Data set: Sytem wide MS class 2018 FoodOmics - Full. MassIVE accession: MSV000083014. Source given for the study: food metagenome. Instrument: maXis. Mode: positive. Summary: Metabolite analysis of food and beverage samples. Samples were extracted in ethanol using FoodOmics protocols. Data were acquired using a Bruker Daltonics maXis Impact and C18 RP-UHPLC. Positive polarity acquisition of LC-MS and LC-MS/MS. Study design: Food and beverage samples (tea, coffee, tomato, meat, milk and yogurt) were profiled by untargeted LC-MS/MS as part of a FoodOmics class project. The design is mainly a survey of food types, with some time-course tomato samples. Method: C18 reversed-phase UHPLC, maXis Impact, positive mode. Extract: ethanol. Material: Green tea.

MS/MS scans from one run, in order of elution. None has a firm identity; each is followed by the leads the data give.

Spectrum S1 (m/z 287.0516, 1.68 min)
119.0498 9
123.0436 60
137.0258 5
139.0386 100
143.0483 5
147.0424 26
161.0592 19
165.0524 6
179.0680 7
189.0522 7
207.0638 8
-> Likely formula C13H12O6 ([M+Na]+, ion C13H12NaO6+). This ion alone may not settle the call. (p = 0.73)

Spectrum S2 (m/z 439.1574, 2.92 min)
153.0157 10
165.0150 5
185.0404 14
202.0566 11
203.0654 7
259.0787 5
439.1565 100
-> Likely formula C19H28O10 ([M+Na]+, ion C19H28NaO10+).

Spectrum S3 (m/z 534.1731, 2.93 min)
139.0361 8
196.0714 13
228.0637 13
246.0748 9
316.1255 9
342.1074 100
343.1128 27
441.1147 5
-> Tentative formulas, best first: C27H29NNaO9+ (score 0.33, explains 100%).

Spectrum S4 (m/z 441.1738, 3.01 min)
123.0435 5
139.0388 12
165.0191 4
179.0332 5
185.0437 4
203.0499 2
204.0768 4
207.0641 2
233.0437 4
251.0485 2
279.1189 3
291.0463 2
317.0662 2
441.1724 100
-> Losses from the precursor: C6H10O5 to 279.1189. Peaks explained: 179.0332 C9H7O4+, 139.0388 C7H7O3+, 123.0435 C7H7O2+. Tentatively COc1cc(CCCO)ccc1OC(CO)COC1OC(CO)C(O)C(O)C1O or a related isomer (C19H30O10, [M+Na]+). (p = 0.51).
Chance of each structure for C19H30O10 [M+Na]+: COc1cc(CCCO)ccc1OC(CO)COC1OC(CO)C(O)C(O)C1O (0.10); not listed (0.90)

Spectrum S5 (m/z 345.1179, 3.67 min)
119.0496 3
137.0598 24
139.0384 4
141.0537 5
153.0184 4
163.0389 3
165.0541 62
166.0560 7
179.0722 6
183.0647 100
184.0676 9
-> Losses from the precursor: C6H10O5 to 183.0647, C6H12O6 to 165.0541. Tentatively Annphenone, COc1cc(OC2OC(CO)C(O)C(O)C2O)cc(O)c1C(C)=O or a related isomer (C15H20O9, [M+H]+). Likely class: Organooxygen compounds. (p = 0.52).
Chance of each structure for C15H20O9 [M+H]+: Annphenone, COc1cc(OC2OC(CO)C(O)C(O)C2O)cc(O)c1C(C)=O (0.16); pleoside, COc1cc(O)c(C(C)=O)c(OC2OC(CO)C(O)C(O)C2O)c1 (0.10); not listed (0.74)

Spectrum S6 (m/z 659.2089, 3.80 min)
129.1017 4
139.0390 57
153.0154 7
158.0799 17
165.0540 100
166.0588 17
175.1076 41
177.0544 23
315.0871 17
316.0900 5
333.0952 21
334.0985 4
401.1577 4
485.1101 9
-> Fragments: 333.0952 C17H17O7+, 315.0871 C17H15O6+, 177.0544 C10H9O3+, 175.1076 C7H15N2O3+, 165.0540 C9H9O3+, 139.0390 C7H7O3+. Ion formula probably C31H35N2O14+. (p = 0.74)

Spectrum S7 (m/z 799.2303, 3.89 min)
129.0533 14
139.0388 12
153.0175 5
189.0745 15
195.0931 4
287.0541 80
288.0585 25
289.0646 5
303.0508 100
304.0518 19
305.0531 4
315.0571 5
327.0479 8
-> Main product ions: 303.0508 C15H11O7+, 287.0541 C15H11O6+. Tentatively CC(=O)OC1C(C)OC(OCC2OC(Oc3c(-c4ccc(O)cc4)oc4cc(O)cc(O)c4c3=O)C(O)C(O)C2O)C(O)C1OC1OC(CO)C(O)C(O)C1O or a related isomer (C35H42O21, [M+H]+). Likely class: Flavonoids. (p = 0.51)

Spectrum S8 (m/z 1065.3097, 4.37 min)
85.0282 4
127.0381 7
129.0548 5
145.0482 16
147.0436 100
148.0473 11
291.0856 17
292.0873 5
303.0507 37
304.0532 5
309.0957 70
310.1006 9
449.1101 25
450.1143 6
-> Tentatively CC1OC(Oc2cc(O)c3c(=O)c(OC4OC(COC5OC(C)C(OC(=O)C=Cc6ccc(O)cc6)C(OC6OC(CO)C(O)C(O)C6O)C5O)C(O)C(O)C4O)c(-c4ccc(O)c(O)c4)oc3c2)C(O)C(O)C1O or a related isomer (C48H56O27, [M+H]+). (p = 0.53)
